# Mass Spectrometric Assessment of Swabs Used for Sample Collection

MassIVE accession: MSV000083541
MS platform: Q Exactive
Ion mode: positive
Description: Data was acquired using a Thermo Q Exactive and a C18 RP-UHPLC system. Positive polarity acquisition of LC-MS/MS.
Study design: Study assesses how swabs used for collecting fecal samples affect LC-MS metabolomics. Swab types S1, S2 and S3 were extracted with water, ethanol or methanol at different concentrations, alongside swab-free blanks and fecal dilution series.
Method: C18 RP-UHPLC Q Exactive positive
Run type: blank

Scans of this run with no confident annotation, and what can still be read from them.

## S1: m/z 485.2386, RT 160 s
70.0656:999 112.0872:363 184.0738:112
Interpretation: Fragments with one fitting formula: 112.0872 C5H10N3+, 70.0656 C4H8N+. No formula scored well. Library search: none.

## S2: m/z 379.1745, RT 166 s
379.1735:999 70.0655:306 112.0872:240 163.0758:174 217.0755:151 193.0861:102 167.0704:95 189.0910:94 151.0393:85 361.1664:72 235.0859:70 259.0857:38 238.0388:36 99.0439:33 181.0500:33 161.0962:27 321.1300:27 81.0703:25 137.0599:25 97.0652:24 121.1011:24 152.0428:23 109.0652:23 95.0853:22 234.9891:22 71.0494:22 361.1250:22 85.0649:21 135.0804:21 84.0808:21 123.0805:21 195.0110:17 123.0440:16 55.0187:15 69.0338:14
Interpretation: Fragments with one fitting formula: 135.0804 C9H11O+, 123.0805 C8H11O+, 123.0440 C7H7O2+, 112.0872 C5H10N3+, 109.0652 C7H9O+, 99.0439 C5H7O2+, 97.0652 C6H9O+, 95.0853 C7H11+, 85.0649 C5H9O+, 84.0808 C5H10N+, 81.0703 C6H9+, 71.0494 C4H7O+, 70.0655 C4H8N+. Tentative formulas, best first: C13H27N6O5S+, score 0.08. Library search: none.

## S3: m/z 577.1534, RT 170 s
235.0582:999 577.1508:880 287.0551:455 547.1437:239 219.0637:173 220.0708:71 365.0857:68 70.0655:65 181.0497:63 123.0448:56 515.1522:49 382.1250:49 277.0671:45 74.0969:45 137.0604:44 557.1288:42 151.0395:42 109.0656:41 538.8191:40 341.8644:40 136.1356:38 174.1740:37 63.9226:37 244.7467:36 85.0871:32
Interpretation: Ion formula probably C25H30NaO14+.
Annotated peaks: 577.1508 C25H30NaO14+ (precursor); 547.1437 C24H28NaO13+; 515.1522 C24H28NaO11+; 365.0857 C15H18NaO9+; 287.0551 C15H11O6+; 235.0582 C10H12NaO5+; 219.0637 C10H12NaO4+; 181.0497 C9H9O4+; 151.0395 C8H7O3+; 137.0604 C8H9O2+; 123.0448 C7H7O2+; 109.0656 C7H9O+
Chance of each structure for C25H30O14 [M+Na]+: 0.12 COc1cc(C(=O)OC2C(OC3OC=C(C(=O)O)C4CC=C(CO)C34)OC(CO)C(O)C2O)cc(OC)c1O; 0.05 COC(=O)c1cc(OC)c(OC2OC(COC(=O)c3cc(OC)c(O)c(OC)c3)C(O)C(O)C2O)c(OC)c1 (in silico); 0.83 none of these

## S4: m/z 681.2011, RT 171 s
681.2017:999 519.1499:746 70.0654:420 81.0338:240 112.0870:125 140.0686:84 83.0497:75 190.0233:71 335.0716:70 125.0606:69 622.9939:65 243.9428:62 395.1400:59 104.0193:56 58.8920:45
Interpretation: Precursor loses C6H10O5 to 519.1499. Fragments with one fitting formula: 112.0870 C5H10N3+, 83.0497 C5H7O+, 81.0338 C5H5O+, 70.0654 C4H8N+. No formula scored well. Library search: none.

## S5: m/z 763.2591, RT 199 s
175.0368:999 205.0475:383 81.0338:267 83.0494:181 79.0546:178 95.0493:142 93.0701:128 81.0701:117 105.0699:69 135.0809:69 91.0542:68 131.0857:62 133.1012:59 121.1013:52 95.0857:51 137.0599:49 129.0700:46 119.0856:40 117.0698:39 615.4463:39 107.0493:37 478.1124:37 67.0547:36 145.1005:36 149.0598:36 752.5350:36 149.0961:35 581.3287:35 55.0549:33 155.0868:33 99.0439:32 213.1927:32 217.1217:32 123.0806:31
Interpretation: Fragments with one fitting formula: 135.0809 C9H11O+, 133.1012 C10H13+, 131.0857 C10H11+, 105.0699 C8H9+, 95.0857 C7H11+, 95.0493 C6H7O+, 93.0701 C7H9+, 91.0542 C7H7+, 83.0494 C5H7O+, 81.0701 C6H9+, 81.0338 C5H5O+, 79.0546 C6H7+. No formula scored well. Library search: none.

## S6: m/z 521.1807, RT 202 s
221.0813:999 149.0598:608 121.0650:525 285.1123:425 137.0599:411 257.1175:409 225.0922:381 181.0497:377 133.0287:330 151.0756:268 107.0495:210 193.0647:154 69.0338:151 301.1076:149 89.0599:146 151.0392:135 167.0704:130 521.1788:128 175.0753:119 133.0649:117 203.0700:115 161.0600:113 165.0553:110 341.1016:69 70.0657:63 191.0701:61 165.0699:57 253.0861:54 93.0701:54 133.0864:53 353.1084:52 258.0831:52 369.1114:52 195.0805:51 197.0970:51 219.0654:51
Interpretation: Tentative formulas, best first: C29H29O9+, score 0.75. If C29H29O9+: assigned ions: 369.1114 C24H17O4+, 341.1016 C19H17O6+, 301.1076 C17H17O5+, 285.1123 C17H17O4+, 257.1175 C16H17O3+, 253.0861 C16H13O3+, 225.0922 C15H13O2+, 221.0813 C12H13O4+, 219.0654 C12H11O4+, 203.0700 C12H11O3+, 197.0970 C14H13O+, 195.0805 C14H11O+, 193.0647 C14H9O+, 191.0701 C11H11O3+, 181.0497 C9H9O4+, 175.0753 C11H11O2+, 167.0704 C9H11O3+, 165.0699 C13H9+, 165.0553 C9H9O3+, 161.0600 C10H9O2+, 151.0756 C9H11O2+, 151.0392 C8H7O3+, 149.0598 C9H9O2+, 137.0599 C8H9O2+, 133.0864 C6H13O3+, 133.0649 C9H9O+, 133.0287 C8H5O2+, 121.0650 C8H9O+, 107.0495 C7H7O+, 93.0701 C7H9+, 89.0599 C4H9O2+, 69.0338 C4H5O+. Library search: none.

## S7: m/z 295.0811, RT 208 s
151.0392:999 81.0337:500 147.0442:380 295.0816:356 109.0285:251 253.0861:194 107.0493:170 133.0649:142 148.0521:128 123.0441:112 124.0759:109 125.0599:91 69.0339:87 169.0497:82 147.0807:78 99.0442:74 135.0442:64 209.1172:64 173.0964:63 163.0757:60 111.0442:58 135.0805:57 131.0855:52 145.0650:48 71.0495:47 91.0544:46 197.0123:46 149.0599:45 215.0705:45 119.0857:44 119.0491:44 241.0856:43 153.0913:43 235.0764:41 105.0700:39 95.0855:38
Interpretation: Ion formula probably C14H15O7+.
Annotated peaks: 295.0816 C14H15O7+ (precursor); 215.0705 C13H11O3+; 173.0964 C12H13O+; 169.0497 C8H9O4+; 163.0757 C10H11O2+; 151.0392 C8H7O3+; 149.0599 C9H9O2+; 148.0521 C9H8O2+•; 147.0807 C10H11O+; 147.0442 C9H7O2+; 145.0650 C10H9O+; 135.0805 C9H11O+; 135.0442 C8H7O2+; 133.0649 C9H9O+; 131.0855 C10H11+; 125.0599 C7H9O2+; 123.0441 C7H7O2+; 119.0857 C9H11+; 119.0491 C8H7O+; 111.0442 C6H7O2+; 109.0285 C6H5O2+; 107.0493 C7H7O+; 99.0442 C5H7O2+; 91.0544 C7H7+; 81.0337 C5H5O+; 71.0495 C4H7O+; 69.0339 C4H5O+

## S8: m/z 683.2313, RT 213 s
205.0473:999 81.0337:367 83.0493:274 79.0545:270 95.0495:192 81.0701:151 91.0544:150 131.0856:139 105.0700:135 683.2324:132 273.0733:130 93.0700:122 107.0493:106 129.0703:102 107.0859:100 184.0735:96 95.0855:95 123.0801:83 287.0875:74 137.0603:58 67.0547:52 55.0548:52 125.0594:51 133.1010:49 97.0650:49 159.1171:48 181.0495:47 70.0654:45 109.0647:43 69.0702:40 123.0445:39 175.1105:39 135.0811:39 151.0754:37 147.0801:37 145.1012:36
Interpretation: Fragments with one fitting formula: 137.0603 C8H9O2+, 131.0856 C10H11+, 129.0703 C10H9+, 107.0859 C8H11+, 107.0493 C7H7O+, 105.0700 C8H9+, 95.0855 C7H11+, 95.0495 C6H7O+, 93.0700 C7H9+, 91.0544 C7H7+, 83.0493 C5H7O+, 81.0701 C6H9+, 81.0337 C5H5O+, 79.0545 C6H7+, 67.0547 C5H7+, 55.0548 C4H7+. Tentative formulas, best first: C33H40NaO14+, score 0.17. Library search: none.

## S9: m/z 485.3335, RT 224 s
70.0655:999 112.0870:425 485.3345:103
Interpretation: Fragments with one fitting formula: 112.0870 C5H10N3+, 70.0655 C4H8N+. Tentative formulas, best first: C24H45N4O6+, score 0.26. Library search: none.

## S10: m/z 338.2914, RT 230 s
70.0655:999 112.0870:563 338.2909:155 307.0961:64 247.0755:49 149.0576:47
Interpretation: Fragments with one fitting formula: 112.0870 C5H10N3+, 70.0655 C4H8N+. Tentative formulas, best first: C18H36N5O+, score 0.29. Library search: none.

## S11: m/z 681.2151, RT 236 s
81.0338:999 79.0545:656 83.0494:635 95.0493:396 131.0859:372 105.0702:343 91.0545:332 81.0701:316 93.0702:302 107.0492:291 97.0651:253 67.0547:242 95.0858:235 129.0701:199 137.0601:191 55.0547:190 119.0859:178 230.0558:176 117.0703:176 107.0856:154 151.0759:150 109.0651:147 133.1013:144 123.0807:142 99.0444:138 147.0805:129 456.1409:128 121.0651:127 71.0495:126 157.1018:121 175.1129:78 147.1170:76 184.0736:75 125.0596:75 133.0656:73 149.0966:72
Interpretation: Fragments with one fitting formula: 157.1018 C12H13+, 151.0759 C9H11O2+, 149.0966 C10H13O+, 147.1170 C11H15+, 137.0601 C8H9O2+, 133.1013 C10H13+, 131.0859 C10H11+, 129.0701 C10H9+, 125.0596 C7H9O2+, 123.0807 C8H11O+, 121.0651 C8H9O+, 119.0859 C9H11+, 117.0703 C9H9+, 109.0651 C7H9O+, 107.0856 C8H11+, 107.0492 C7H7O+, 105.0702 C8H9+, 99.0444 C5H7O2+, 97.0651 C6H9O+, 95.0858 C7H11+, 95.0493 C6H7O+, 93.0702 C7H9+, 91.0545 C7H7+, 83.0494 C5H7O+, 81.0701 C6H9+, 81.0338 C5H5O+, 79.0545 C6H7+, 71.0495 C4H7O+, 67.0547 C5H7+, 55.0547 C4H7+. Tentative formulas, best first: C28H42O17P+, score 0.39; C33H38NaO14+, score 0.18; C35H37O14+, score 0.11. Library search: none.

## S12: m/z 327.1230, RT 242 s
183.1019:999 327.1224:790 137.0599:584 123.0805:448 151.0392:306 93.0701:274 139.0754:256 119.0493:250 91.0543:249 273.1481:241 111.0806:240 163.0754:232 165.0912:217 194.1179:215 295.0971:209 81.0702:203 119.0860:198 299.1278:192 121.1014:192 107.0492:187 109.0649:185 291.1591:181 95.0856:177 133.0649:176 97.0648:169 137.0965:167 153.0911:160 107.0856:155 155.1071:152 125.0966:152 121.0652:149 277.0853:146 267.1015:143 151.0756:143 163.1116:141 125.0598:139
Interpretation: Precursor loses CO to 299.1278, CH4O to 295.0971, C2H4O2 to 267.1015. Tentative formulas, best first: C19H19O5+, score 0.87. If C19H19O5+: assigned ions: 299.1278 C18H19O4+, 295.0971 C18H15O4+, 277.0853 C18H13O3+, 267.1015 C17H15O3+, 165.0912 C10H13O2+, 163.1116 C11H15O+, 163.0754 C10H11O2+, 153.0911 C9H13O2+, 151.0756 C9H11O2+, 151.0392 C8H7O3+, 139.0754 C8H11O2+, 137.0965 C9H13O+, 137.0599 C8H9O2+, 133.0649 C9H9O+, 125.0598 C7H9O2+, 123.0805 C8H11O+, 121.0652 C8H9O+, 119.0860 C9H11+, 119.0493 C8H7O+, 111.0806 C7H11O+, 109.0649 C7H9O+, 107.0856 C8H11+, 107.0492 C7H7O+, 97.0648 C6H9O+, 95.0856 C7H11+, 93.0701 C7H9+, 91.0543 C7H7+, 81.0702 C6H9+. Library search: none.

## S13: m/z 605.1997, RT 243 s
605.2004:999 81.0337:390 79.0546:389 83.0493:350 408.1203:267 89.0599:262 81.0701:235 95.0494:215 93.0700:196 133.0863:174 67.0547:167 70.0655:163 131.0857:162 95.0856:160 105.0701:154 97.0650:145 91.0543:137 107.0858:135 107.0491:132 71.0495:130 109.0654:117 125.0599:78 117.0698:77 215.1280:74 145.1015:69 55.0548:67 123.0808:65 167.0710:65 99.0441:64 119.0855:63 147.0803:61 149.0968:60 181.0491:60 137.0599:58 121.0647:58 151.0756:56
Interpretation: Fragments with one fitting formula: 167.0710 C9H11O3+, 149.0968 C10H13O+, 145.1015 C11H13+, 133.0863 C6H13O3+, 131.0857 C10H11+, 125.0599 C7H9O2+, 123.0808 C8H11O+, 121.0647 C8H9O+, 119.0855 C9H11+, 117.0698 C9H9+, 109.0654 C7H9O+, 107.0858 C8H11+, 107.0491 C7H7O+, 105.0701 C8H9+, 99.0441 C5H7O2+, 97.0650 C6H9O+, 95.0856 C7H11+, 95.0494 C6H7O+, 93.0700 C7H9+, 91.0543 C7H7+, 89.0599 C4H9O2+, 83.0493 C5H7O+, 81.0701 C6H9+, 81.0337 C5H5O+, 79.0546 C6H7+, 71.0495 C4H7O+, 70.0655 C4H8N+, 67.0547 C5H7+, 55.0548 C4H7+. No formula scored well. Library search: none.

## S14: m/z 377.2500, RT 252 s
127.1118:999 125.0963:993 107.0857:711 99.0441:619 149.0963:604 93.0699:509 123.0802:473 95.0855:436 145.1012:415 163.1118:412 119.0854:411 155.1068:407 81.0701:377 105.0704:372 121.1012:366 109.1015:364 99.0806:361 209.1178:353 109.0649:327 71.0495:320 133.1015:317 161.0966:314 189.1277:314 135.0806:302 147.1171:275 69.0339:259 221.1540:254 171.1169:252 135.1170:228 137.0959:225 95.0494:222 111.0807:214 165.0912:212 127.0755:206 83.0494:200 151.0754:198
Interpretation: Fragments with one fitting formula: 171.1169 C13H15+, 163.1118 C11H15O+, 155.1068 C9H15O2+, 149.0963 C10H13O+, 147.1171 C11H15+, 145.1012 C11H13+, 135.1170 C10H15+, 135.0806 C9H11O+, 133.1015 C10H13+, 127.1118 C8H15O+, 127.0755 C7H11O2+, 119.0854 C9H11+, 111.0807 C7H11O+, 109.1015 C8H13+, 109.0649 C7H9O+, 107.0857 C8H11+, 105.0704 C8H9+, 99.0806 C6H11O+, 99.0441 C5H7O2+, 95.0855 C7H11+, 95.0494 C6H7O+, 93.0699 C7H9+, 83.0494 C5H7O+, 81.0701 C6H9+, 71.0495 C4H7O+, 69.0339 C4H5O+. No formula scored well. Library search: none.

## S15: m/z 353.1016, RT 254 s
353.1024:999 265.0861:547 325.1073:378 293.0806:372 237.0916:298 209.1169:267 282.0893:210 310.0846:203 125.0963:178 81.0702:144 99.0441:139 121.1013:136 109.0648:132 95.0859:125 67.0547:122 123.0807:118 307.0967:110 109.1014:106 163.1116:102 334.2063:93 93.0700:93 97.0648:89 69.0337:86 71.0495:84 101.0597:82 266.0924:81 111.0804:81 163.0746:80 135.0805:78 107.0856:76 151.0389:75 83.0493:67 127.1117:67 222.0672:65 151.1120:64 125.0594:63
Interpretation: Ion C20H17O6+, likely [M+H]+ of C20H16O6; structure open.
Annotated peaks: 353.1024 C20H17O6+ (precursor); 325.1073 C19H17O5+; 310.0846 C18H14O5+•; 307.0967 C19H15O4+; 293.0806 C18H13O4+; 282.0893 C17H14O4+•; 265.0861 C17H13O3+; 237.0916 C16H13O2+; 222.0672 C15H10O2+•; 163.0746 C10H11O2+; 151.0389 C8H7O3+; 135.0805 C9H11O+; 125.0594 C7H9O2+; 123.0807 C8H11O+; 109.0648 C7H9O+; 107.0856 C8H11+; 101.0597 C5H9O2+; 99.0441 C5H7O2+; 97.0648 C6H9O+; 93.0700 C7H9+; 83.0493 C5H7O+; 81.0702 C6H9+; 71.0495 C4H7O+; 69.0337 C4H5O+; 67.0547 C5H7+
